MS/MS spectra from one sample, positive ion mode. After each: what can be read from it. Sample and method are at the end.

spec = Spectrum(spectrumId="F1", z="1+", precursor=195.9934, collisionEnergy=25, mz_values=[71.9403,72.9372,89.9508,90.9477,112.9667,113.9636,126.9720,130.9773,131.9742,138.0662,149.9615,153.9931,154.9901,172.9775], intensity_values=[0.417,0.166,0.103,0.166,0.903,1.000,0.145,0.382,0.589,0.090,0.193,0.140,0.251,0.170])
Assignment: Likely inorganic or metal-containing ion. (p = 0.80). Retention 2109 s.

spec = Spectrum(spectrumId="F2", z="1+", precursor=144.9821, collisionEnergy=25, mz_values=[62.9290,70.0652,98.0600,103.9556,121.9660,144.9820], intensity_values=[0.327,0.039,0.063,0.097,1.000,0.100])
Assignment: Likely inorganic or metal-containing ion. (p = 0.80). Retention 2110 s.

spec = Spectrum(spectrumId="F3", z="1+", precursor=427.3779, collisionEnergy=25, mz_values=[71.0855,85.1012,101.0596,111.0440,129.0546,147.0651,149.0449,167.0554,168.0552,169.0517,202.0777,269.2113,287.2214,427.3795], intensity_values=[0.292,0.449,0.345,0.464,0.800,0.562,0.092,1.000,0.175,0.069,0.142,0.513,0.130,0.070], ann=["C5H11+","C6H13+","C5H9O2+","C6H7O2+","C6H9O3+","C6H11O4+","","","","","","C16H29O3+","C16H31O4+","precursor"])
Assignment: Ion C26H51O4+, likely [M+H]+ of C26H50O4; structure open. (p = 0.99). Retention 2112 s.
Possible structures for C26H50O4 [M+H]+ (probability): bis(8-methylnonyl) hexanedioate, CC(C)CCCCCCCOC(=O)CCCCC(=O)OCCCCCCCC(C)C (13%) | didecyl hexanedioate, CCCCCCCCCCOC(=O)CCCCC(=O)OCCCCCCCCCC (5%) | CC(C)CCCC(C)CCOC(=O)CCCCC(=O)OCCC(C)CCCC(C)C (in silico) (4%) | bis(5-methyl-2-propan-2-ylhexyl) hexanedioate, CC(C)CCC(COC(=O)CCCCC(=O)OCC(CCC(C)C)C(C)C)C(C)C (4%) | bis(2-ethyloctyl) hexanedioate, CCCCCCC(CC)COC(=O)CCCCC(=O)OCC(CC)CCCCCC (4%) | not listed (70%)

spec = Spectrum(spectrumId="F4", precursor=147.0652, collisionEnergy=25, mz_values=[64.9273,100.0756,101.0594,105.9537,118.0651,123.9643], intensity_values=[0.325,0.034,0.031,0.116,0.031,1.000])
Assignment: The ion is C6H11O4+. Some main peaks are unassigned, so the spectrum may be mixed. The spectrum may be mixed. Retention 2112 s.

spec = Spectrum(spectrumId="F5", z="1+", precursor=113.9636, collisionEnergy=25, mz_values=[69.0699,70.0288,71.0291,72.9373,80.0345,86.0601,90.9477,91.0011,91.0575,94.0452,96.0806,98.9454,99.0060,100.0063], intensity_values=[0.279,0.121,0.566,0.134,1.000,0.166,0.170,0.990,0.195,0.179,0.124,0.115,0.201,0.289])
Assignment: Unassigned. Retention 2121 s.

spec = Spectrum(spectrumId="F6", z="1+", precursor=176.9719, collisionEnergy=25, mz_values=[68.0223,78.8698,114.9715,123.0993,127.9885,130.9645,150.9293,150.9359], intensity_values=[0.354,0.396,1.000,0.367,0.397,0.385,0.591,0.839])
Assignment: Likely inorganic or metal-containing ion. (p = 0.65). Retention 2122 s.

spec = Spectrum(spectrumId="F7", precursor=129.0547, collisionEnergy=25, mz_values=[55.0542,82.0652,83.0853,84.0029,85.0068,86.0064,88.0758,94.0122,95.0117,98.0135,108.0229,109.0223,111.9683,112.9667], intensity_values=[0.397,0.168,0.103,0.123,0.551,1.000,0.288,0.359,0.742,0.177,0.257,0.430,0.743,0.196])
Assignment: Best ion formula, uncertain: C6H9O3+. Possibly formed in the source. Some main peaks are unassigned, so the spectrum may be mixed. The spectrum may be mixed. Retention 2123 s.

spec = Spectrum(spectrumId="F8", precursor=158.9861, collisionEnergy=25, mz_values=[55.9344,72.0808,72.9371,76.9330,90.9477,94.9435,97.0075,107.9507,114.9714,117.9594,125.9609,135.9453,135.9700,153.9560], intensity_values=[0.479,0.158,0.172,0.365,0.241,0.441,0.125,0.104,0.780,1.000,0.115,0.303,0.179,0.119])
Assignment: Likely inorganic or metal-containing ion. (p = 0.80) The spectrum may be mixed. Retention 2123 s.

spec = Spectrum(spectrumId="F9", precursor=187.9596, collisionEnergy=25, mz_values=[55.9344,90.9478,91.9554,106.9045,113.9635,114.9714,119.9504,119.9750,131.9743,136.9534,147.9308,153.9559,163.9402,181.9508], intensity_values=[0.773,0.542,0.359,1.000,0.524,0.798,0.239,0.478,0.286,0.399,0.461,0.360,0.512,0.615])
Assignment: Likely inorganic or metal-containing ion. (p = 0.80). Retention 2127 s.

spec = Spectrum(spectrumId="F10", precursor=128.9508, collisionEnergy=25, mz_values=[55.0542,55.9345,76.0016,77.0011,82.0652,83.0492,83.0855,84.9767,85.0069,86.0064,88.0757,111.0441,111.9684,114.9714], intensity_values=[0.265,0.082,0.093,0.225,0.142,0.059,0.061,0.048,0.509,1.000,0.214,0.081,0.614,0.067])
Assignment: Unassigned. Retention 2128 s.

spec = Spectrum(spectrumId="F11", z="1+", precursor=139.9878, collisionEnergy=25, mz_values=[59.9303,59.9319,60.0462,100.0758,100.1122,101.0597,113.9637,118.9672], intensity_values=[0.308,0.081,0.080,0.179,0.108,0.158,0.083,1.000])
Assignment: No annotation. Retention 2131 s.

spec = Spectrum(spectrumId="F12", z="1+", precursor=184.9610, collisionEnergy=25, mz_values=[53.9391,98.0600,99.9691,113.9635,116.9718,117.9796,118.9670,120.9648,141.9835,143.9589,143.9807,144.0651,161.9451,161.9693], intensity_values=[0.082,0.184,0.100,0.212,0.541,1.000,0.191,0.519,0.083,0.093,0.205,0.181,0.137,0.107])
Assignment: Likely inorganic or metal-containing ion. (p = 0.80) The spectrum may be mixed. Retention 2131 s.

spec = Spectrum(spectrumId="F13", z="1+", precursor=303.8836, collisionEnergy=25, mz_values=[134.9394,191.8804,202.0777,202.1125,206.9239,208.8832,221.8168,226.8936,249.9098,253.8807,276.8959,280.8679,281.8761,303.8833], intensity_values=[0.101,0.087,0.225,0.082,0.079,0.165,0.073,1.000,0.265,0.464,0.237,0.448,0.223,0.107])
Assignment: Likely inorganic or metal-containing ion. (p = 0.80). Retention 2136 s.

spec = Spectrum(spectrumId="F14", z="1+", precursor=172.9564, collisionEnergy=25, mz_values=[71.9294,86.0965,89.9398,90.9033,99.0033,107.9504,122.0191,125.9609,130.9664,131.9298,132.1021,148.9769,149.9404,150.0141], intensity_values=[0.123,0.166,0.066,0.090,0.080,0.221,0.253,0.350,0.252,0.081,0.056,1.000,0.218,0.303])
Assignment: Likely inorganic or metal-containing ion. (p = 0.80). Retention 2137 s.

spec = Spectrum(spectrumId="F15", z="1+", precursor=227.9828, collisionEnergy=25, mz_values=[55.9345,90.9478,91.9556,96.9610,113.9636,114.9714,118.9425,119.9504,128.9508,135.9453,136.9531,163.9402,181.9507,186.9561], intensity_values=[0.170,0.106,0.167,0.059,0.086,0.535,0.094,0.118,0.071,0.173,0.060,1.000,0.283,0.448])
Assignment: Likely inorganic or metal-containing ion. (p = 0.80). Retention 2137 s.

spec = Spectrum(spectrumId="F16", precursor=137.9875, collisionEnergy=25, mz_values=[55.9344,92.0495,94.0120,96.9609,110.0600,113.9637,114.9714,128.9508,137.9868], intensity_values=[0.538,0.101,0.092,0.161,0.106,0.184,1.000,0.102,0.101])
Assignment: Likely inorganic or metal-containing ion. (p = 0.80). Retention 2139 s.

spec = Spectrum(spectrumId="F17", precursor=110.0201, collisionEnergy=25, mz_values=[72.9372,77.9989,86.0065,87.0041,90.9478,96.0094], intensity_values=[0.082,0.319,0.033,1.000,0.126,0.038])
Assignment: Probably not a sample metabolite as such: magnesium adduct ion, MgC2H4N3O+. This scan alone may not settle the call. (p = 0.90). Retention 2140 s.

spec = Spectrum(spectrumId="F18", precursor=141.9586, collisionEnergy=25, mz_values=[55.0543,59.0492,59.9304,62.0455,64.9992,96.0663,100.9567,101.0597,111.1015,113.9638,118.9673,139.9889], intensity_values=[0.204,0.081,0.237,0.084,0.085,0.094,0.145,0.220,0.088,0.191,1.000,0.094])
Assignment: Likely inorganic or metal-containing ion. (p = 0.80). Retention 2140 s.

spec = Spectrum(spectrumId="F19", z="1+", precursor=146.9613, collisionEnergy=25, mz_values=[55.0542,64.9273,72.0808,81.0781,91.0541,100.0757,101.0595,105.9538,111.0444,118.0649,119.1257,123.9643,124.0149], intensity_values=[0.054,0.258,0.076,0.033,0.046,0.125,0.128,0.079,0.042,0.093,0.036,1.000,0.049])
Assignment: Unassigned. Retention 2140 s.

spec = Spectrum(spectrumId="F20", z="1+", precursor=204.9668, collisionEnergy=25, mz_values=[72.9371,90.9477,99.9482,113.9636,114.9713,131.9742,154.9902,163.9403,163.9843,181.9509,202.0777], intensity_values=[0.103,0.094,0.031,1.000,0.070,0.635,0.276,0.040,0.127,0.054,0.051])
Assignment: Likely inorganic or metal-containing ion. (p = 0.80). Retention 2146 s.

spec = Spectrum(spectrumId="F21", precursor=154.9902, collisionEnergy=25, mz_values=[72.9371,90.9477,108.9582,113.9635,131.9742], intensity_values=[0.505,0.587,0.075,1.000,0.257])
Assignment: Likely inorganic or metal-containing ion. (p = 0.80). Retention 2147 s.

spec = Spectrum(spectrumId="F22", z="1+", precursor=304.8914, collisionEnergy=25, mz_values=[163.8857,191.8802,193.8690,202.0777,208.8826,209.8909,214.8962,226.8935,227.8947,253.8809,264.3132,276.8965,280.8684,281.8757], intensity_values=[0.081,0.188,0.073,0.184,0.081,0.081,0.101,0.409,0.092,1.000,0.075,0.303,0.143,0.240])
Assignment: Likely inorganic or metal-containing ion. (p = 0.80). Retention 2149 s.

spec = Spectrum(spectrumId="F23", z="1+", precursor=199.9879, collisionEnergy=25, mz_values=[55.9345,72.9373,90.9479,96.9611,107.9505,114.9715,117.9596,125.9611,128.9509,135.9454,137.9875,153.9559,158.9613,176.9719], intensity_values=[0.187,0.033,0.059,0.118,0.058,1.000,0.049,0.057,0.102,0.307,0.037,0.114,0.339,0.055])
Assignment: Likely inorganic or metal-containing ion. (p = 0.80). Retention 2156 s.

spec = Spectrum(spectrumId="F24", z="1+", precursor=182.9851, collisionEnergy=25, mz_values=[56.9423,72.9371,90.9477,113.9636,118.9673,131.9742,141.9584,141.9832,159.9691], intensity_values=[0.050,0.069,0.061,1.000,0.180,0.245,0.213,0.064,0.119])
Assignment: Likely inorganic or metal-containing ion. (p = 0.80). Retention 2157 s.

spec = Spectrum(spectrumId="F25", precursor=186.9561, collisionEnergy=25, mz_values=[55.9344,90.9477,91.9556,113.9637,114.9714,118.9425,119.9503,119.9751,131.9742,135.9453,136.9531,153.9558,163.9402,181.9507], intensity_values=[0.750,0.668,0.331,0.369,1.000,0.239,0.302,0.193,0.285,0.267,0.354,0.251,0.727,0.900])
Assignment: Likely inorganic or metal-containing ion. (p = 0.80). Retention 2164 s.

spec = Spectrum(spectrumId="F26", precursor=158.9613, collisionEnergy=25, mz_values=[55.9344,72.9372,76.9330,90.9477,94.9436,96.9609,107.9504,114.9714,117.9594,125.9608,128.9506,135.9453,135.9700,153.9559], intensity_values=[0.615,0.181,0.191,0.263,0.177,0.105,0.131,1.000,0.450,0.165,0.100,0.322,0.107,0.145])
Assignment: Likely inorganic or metal-containing ion. (p = 0.80). Retention 2165 s.

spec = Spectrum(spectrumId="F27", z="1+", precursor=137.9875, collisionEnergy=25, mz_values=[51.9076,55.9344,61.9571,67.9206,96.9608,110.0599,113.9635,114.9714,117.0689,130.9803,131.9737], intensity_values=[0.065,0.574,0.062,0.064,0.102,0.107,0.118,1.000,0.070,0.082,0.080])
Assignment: Likely inorganic or metal-containing ion. (p = 0.80). Retention 2165 s.

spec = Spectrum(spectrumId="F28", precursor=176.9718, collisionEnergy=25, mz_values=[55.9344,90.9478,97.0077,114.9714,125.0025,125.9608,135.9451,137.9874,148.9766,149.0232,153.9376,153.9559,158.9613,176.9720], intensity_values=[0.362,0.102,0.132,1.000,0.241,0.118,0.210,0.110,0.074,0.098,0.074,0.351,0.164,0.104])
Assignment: Likely inorganic or metal-containing ion. (p = 0.80). Retention 2165 s.

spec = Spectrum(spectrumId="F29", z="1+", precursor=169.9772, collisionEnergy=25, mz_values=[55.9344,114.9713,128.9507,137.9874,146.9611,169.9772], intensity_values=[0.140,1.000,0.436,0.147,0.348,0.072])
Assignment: Likely inorganic or metal-containing ion. (p = 0.80). Retention 2166 s.

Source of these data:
Organism: Homo sapiens
Instrument: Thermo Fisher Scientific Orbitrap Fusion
This injection: material: infant stool; extract: methanol; clinical group: maternal vitamin D deficient (25-D <20 ng/mL); chromatography: Reversed phase; Phenomenex Luna C18 (100 mm x 1 mm, 3-micron, 100 angstrom Pore); sample source: Infant Stool MS Ionization; vitamin d status: Low
Project: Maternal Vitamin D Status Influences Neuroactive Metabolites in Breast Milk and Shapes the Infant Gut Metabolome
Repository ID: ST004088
